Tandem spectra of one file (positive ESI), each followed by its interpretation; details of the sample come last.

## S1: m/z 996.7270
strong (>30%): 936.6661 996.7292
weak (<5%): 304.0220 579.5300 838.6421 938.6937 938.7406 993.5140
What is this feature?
Best ion formula, uncertain: C54H103NNaO13+. Another ion of the same compound would help confirm this. RT = 8.2 min

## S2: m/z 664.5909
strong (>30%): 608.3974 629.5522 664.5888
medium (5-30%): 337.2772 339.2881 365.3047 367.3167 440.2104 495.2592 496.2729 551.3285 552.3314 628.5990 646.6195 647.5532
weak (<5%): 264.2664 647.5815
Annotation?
Ion C41H78NO5+, likely [M+NH4]+ of C41H74O5; structure open. RT = 8.2 min

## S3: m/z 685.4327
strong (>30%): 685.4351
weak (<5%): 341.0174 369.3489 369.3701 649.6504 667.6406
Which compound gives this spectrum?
The ion is C42H63NaO4P+. Another ion of the same compound would help confirm this. RT = 8.4 min

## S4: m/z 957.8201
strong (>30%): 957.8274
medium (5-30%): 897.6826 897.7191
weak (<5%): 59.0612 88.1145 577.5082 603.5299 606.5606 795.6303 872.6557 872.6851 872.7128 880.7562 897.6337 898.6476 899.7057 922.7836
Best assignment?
Neutral losses: H2O + NH3 to 922.7836. Fragments with one fitting formula: 59.0612 C2H7N2+. RT = 9.6 min

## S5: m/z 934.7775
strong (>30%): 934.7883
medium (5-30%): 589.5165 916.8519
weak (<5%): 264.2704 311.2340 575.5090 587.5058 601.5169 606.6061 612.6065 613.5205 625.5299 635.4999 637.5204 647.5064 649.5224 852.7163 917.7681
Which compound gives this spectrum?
Best ion formula, uncertain: C60H102NO6+. RT = 10.2 min

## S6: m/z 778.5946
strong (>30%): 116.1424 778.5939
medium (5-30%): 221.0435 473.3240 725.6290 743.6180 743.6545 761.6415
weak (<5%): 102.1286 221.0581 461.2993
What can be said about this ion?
Fragments with one fitting formula: 116.1424 C7H18N+, 102.1286 C6H16N+. RT = 10.5 min

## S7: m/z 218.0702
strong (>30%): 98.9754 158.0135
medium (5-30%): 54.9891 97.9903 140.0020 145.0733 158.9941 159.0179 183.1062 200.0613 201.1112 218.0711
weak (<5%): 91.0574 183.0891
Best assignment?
Probably not a sample metabolite as such: calcium adduct ion, CaC7H16NO4+. RT = 11.6 min

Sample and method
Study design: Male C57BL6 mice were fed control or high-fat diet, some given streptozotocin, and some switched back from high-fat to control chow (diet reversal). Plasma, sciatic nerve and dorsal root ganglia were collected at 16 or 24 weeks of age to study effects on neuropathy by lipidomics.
Run type: pooled QC
Data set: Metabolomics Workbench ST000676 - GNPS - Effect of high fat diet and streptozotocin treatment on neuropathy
